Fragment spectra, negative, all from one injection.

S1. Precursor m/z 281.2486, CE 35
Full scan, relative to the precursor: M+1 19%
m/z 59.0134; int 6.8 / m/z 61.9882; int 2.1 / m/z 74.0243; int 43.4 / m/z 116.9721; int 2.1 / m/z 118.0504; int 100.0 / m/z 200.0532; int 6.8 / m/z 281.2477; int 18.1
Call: Ion formula probably C18H33O2-. Some main peaks are unassigned, so the spectrum may be mixed. Observed at 492 s.

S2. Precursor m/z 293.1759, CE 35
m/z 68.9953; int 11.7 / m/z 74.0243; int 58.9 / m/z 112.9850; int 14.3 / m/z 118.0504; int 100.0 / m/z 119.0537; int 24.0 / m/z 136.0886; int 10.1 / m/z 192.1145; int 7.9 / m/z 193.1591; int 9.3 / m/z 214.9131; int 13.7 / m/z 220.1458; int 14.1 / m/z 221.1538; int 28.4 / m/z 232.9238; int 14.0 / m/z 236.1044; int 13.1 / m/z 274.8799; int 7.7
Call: Likely formula C17H26O4 ([M-H]-, ion C17H25O4-). Some main peaks are unassigned, so the spectrum may be mixed. The spectrum may be mixed. Observed at 492 s.

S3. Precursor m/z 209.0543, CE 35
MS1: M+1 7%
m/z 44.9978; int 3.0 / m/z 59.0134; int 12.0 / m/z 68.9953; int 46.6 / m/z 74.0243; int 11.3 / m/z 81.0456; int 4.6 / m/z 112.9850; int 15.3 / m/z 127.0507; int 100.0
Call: Low-mass fragments fit 127.0507 C5H7N2O2-, 74.0243 C2H4NO2-, 59.0134 C2H3O2-. Observed at 493 s.

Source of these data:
Species: Homo sapiens
MS platform: Thermo Orbitrap Fusion Lumos Tribrid
Study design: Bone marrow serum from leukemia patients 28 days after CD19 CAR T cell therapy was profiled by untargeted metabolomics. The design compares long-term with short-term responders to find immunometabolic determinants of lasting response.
Run details: clinical group: leukemia, long-term responder to CD19 CAR T therapy; method: HILIC negative; treatment: CD19 CAR T cell therapy; time: day 28 after CAR T infusion; material: bone marrow serum
Title: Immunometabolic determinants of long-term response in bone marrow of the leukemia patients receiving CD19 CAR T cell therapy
